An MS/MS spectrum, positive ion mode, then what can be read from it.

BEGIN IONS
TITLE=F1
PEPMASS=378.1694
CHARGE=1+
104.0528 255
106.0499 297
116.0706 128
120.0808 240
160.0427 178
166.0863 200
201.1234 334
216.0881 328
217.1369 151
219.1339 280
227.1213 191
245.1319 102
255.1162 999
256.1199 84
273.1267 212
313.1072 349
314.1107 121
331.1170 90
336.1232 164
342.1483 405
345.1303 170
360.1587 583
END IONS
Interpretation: Tentative composition C15H28N3O6S+. Retention 2.5 min.
Peak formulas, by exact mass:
  104.0528 = C4H10NS+
  106.0499 = C3H8NO3+
  116.0706 = C5H10NO2+
  120.0808 = C8H10N+
  160.0427 = C6H10NO2S+
  166.0863 = C9H12NO2+
  201.1234 = C9H17N2O3+
  217.1369 = C10H21N2OS+
  219.1339 = C9H19N2O4+
  227.1213 = C11H19N2OS+
  245.1319 = C11H21N2O2S+
  255.1162 = C12H19N2O2S+
  273.1267 = C12H21N2O3S+
  336.1232 = C12H22N3O6S+
  342.1483 = C15H24N3O4S+
  360.1587 = C15H26N3O5S+

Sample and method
Organism: Streptomyces sp.
Instrument: Q Exactive
Extract: methanol
Method: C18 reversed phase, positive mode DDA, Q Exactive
Time: 14 days
Medium: ISP-2 agar
Material: culture extract
Data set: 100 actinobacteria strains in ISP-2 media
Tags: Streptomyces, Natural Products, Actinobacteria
